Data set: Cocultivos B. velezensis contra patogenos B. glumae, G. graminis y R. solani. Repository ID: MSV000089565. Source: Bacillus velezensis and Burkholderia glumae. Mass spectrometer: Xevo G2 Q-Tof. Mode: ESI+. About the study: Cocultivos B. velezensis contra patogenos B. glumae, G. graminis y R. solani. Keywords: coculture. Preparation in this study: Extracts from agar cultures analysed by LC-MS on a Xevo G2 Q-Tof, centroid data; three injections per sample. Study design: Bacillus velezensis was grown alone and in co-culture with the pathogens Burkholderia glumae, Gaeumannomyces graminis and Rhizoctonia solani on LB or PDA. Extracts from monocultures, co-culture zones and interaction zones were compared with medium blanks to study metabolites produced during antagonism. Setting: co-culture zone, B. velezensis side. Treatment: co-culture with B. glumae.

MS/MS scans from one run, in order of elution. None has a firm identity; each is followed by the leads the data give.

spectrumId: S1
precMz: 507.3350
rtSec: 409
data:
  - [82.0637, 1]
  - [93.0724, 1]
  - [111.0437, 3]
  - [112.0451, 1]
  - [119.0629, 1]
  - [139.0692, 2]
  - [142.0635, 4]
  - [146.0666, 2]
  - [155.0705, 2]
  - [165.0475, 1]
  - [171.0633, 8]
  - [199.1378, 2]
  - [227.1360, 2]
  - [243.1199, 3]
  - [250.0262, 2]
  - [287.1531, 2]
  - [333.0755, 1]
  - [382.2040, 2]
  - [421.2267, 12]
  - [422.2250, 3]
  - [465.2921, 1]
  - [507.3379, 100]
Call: Likely CCCCCCCC(=O)OC1CCC2(C)OC2C(O)C2=C(C)C(=O)OC2(OC)CC(C)=CCCC1C (C29H46O7, [M+H]+).

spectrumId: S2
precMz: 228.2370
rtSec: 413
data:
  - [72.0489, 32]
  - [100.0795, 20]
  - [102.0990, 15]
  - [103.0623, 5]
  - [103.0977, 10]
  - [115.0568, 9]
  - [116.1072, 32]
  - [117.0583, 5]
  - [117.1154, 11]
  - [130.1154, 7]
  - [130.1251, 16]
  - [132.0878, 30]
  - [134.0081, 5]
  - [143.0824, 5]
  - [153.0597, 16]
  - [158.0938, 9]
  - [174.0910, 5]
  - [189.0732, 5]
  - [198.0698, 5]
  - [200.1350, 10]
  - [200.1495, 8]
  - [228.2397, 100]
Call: Unassigned.

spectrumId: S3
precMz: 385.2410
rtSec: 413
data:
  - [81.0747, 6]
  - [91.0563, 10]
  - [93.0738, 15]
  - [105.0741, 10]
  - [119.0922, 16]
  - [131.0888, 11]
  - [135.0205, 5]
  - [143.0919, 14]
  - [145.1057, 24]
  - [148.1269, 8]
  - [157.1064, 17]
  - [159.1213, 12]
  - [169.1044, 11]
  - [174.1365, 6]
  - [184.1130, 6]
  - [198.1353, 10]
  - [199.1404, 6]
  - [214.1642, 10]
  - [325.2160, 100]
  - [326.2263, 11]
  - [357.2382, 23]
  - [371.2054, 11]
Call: Best ion formula, uncertain: C24H33O4+. Some main peaks are unassigned, so the spectrum may be mixed.

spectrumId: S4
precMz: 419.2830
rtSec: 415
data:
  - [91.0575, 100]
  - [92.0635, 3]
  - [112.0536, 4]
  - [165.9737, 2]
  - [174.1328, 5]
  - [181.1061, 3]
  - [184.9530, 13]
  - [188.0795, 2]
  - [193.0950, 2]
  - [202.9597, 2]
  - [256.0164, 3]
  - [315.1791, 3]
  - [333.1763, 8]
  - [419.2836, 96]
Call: Best ion formula, uncertain: C25H39O5+. This scan alone may not settle the call. Some main peaks are unassigned, so the spectrum may be mixed.

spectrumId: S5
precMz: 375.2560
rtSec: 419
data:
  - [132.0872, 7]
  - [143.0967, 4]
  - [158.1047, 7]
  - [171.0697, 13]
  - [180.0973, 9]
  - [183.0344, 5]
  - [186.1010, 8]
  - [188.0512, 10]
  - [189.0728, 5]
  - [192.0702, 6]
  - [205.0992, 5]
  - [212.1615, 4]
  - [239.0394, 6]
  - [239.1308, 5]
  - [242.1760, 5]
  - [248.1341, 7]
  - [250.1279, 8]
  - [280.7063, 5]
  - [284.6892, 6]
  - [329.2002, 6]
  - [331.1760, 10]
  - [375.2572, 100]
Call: Best ion formula, uncertain: C23H35O4+. This scan alone may not settle the call.

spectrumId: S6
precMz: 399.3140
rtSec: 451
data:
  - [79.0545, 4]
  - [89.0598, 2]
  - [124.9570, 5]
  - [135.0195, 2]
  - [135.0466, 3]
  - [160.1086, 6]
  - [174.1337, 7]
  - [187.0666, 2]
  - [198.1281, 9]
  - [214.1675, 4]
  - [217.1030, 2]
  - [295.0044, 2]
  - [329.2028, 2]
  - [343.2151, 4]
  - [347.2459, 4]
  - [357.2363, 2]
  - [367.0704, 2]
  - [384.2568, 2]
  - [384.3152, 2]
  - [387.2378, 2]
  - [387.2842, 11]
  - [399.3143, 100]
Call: Small ions: 160.1086 C6H14N3O2+, 89.0598 C4H9O2+, 79.0545 C6H7+. Commonly read as 89.0598 (polyethylene glycol unit), though other structures fit.

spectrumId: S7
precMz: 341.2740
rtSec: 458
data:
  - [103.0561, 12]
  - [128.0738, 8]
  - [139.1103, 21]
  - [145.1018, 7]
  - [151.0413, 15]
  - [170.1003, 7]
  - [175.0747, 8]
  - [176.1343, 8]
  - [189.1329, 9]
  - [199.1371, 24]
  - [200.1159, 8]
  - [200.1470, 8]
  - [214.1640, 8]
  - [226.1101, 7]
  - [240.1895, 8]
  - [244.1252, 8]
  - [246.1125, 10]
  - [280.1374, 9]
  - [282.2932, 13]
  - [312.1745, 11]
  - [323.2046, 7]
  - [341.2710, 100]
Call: Unknown.

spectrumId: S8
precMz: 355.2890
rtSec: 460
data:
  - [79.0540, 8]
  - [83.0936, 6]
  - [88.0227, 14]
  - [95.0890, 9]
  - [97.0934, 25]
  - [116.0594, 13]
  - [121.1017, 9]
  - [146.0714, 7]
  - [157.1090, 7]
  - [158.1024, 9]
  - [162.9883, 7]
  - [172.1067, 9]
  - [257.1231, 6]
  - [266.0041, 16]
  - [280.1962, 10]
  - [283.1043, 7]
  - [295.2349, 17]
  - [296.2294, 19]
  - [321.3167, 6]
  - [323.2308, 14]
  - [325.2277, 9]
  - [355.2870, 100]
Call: Small ions: 121.1017 C9H13+.

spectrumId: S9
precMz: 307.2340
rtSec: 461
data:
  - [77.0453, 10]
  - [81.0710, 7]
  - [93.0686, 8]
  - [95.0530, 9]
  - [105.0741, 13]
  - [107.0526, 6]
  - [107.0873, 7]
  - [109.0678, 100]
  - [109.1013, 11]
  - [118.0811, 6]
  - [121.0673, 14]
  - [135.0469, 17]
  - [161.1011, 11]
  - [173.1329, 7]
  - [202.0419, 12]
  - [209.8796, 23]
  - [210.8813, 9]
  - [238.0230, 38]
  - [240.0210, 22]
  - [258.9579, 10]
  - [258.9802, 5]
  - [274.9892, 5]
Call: Small ions: 109.1013 C8H13+, 81.0710 C6H9+.

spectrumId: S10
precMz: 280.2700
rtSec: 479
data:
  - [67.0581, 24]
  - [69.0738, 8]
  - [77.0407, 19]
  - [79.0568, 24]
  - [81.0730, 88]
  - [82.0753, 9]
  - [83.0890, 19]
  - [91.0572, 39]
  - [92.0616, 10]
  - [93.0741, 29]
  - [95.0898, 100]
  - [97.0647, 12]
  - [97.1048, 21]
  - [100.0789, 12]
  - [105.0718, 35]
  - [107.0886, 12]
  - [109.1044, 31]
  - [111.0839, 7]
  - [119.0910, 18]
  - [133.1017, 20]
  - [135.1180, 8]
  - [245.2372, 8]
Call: No annotation.

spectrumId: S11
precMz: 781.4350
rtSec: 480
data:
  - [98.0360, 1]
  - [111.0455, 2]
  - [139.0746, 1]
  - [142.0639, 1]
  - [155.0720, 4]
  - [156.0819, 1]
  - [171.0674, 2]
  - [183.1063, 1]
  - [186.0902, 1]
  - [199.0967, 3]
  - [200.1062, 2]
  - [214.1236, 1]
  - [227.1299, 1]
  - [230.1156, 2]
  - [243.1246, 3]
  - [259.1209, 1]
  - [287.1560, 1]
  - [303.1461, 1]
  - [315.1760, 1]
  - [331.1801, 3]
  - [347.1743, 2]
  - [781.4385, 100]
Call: Small ions: 156.0819 C11H10N+, 155.0720 C8H11O3+, 111.0455 C6H7O2+.

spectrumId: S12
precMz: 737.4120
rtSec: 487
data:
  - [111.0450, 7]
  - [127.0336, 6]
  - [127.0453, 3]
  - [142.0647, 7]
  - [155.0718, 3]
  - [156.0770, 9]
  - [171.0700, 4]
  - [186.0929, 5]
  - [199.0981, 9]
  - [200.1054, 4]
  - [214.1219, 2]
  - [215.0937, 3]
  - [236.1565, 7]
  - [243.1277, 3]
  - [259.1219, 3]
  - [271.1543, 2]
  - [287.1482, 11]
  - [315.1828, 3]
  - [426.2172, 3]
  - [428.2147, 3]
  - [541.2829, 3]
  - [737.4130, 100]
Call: Small ions: 155.0718 C8H11O3+, 111.0450 C6H7O2+.

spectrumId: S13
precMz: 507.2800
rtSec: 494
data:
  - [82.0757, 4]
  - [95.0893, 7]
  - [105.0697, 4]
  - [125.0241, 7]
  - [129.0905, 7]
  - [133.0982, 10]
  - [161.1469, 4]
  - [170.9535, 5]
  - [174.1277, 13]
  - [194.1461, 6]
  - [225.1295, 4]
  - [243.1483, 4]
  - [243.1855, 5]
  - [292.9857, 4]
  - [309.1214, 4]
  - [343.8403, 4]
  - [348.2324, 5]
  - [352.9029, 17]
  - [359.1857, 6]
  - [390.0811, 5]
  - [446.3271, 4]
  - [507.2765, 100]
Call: Small ions: 133.0982 C5H13N2O2+, 125.0241 C6H5O3+.

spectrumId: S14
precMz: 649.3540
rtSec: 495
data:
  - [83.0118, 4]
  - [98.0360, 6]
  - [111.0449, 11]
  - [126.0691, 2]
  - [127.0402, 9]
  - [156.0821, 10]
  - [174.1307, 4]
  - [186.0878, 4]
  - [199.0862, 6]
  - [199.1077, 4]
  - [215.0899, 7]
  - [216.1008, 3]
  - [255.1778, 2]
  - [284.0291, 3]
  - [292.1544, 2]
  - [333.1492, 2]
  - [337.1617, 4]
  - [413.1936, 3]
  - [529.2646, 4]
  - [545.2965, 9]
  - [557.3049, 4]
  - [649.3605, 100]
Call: Small ions: 156.0821 C11H10N+, 127.0402 C6H7O3+, 111.0449 C6H7O2+.

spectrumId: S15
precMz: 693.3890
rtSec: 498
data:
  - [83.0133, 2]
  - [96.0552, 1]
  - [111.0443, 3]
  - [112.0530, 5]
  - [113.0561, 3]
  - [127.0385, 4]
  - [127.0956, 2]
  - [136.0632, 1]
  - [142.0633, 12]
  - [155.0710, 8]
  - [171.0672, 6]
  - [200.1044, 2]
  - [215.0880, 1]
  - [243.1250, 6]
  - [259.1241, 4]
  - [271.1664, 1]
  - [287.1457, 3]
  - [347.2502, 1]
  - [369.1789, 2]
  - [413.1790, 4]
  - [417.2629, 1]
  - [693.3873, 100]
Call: Small ions: 83.0133 C4H3O2+.

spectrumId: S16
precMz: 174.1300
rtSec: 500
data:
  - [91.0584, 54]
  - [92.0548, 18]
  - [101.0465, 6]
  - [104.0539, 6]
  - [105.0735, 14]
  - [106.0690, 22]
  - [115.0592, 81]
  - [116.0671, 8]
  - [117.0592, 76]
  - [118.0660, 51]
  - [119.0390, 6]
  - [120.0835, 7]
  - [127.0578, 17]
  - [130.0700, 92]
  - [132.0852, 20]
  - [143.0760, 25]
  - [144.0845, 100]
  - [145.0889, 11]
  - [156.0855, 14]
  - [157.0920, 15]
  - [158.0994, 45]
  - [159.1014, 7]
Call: Best ion formula, uncertain: C12H16N+. This scan alone may not settle the call. Some main peaks are unassigned, so the spectrum may be mixed.

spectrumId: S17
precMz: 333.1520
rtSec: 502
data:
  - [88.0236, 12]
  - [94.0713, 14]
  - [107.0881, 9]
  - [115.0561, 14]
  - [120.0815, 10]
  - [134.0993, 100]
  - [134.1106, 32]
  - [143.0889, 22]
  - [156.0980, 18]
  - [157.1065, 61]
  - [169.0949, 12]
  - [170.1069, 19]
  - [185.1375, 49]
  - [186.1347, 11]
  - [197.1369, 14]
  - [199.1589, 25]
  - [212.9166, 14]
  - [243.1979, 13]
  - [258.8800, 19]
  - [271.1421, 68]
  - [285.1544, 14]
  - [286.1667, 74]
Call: Small ions: 120.0815 C8H10N+.

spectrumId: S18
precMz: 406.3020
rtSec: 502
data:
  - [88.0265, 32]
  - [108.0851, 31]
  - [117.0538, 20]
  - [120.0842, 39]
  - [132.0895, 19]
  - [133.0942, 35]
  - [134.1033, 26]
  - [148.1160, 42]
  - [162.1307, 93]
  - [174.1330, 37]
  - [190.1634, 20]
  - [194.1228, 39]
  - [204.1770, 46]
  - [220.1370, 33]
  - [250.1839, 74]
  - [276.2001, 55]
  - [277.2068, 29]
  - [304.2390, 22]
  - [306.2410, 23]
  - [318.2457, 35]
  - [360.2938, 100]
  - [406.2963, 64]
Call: No confident match or formula.

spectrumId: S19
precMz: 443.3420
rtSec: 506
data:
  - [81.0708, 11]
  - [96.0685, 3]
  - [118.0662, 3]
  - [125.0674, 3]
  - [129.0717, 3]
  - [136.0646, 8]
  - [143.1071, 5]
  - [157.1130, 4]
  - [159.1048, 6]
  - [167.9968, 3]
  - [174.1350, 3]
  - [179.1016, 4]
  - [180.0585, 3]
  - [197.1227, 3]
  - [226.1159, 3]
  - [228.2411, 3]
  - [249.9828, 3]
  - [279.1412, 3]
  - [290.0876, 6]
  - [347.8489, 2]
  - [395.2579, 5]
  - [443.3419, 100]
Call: Small ions: 118.0662 C8H8N+, 81.0708 C6H9+.

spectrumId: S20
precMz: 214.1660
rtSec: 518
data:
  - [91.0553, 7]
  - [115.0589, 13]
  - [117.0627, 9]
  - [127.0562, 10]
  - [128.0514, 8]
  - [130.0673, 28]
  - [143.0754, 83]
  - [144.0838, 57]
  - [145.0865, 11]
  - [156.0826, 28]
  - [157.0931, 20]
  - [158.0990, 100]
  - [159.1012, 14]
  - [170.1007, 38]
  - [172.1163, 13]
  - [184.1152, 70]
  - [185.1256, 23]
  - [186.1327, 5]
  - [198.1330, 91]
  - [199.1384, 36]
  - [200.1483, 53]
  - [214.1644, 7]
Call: Not annotated.

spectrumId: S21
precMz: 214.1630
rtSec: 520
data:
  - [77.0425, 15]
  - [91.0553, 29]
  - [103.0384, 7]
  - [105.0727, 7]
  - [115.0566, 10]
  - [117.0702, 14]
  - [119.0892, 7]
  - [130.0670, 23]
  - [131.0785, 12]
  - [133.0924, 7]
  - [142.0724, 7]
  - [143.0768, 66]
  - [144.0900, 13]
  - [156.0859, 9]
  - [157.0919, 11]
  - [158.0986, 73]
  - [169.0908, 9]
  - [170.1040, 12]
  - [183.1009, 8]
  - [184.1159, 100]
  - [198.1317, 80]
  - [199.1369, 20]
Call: Unassigned.

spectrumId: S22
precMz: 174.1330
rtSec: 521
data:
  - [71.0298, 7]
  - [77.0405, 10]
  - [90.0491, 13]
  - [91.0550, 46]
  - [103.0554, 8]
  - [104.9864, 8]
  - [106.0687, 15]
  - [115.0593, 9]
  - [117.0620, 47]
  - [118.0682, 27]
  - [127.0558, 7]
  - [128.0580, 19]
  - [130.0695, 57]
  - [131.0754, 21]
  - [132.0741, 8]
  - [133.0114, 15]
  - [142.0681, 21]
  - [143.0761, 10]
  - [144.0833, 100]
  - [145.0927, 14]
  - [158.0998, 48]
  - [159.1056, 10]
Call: Mass differences fit C5H8 to 106.0687.
